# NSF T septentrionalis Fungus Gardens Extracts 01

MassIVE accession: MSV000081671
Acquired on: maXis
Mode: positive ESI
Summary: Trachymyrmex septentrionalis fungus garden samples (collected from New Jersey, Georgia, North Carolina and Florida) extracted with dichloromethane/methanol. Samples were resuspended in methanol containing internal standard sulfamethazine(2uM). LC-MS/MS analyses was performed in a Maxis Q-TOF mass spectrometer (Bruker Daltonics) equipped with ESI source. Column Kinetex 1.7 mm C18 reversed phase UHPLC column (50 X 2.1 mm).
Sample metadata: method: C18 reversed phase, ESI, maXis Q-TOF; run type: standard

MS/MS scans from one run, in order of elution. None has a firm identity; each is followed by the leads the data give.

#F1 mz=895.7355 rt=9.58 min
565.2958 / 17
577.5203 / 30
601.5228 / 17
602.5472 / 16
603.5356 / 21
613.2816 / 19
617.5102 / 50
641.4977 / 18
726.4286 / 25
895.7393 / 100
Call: Ion formula probably C55H100NaO7+. Another ion of the same compound would help confirm this.

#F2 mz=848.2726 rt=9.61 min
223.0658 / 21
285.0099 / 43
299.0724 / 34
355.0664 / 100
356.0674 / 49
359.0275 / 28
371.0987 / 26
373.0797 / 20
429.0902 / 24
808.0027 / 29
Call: Reads as siloxane background ion. This scan alone may not settle the call. Estimated probability 0.93.

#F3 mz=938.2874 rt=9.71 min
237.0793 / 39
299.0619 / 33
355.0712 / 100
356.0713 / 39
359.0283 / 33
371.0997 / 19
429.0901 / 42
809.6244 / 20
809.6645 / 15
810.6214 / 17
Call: Reads as siloxane background ion. Estimated probability 0.95.

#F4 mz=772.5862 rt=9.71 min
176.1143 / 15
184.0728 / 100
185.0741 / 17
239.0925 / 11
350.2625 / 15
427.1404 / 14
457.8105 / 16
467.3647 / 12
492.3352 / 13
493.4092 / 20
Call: Ion formula probably C43H83NO8P+.

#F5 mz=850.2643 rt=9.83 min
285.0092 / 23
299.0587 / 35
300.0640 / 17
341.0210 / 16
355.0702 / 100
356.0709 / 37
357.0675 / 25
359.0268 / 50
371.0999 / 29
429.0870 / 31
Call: Reads as siloxane background ion. Estimated probability 0.95.

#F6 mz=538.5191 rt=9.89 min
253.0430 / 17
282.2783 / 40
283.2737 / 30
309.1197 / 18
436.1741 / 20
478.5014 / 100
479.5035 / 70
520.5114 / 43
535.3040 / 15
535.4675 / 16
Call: Ion formula probably C34H68NO3+.

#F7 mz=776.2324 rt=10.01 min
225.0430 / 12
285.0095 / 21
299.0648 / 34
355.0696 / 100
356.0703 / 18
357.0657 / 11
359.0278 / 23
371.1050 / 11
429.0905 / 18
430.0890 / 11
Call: Reads as siloxane background ion. Estimated probability 0.95.

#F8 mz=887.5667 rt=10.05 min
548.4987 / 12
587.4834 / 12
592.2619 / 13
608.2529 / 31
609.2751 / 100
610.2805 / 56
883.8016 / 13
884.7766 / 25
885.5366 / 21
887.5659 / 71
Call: Ion formula probably C55H75N4O6+.
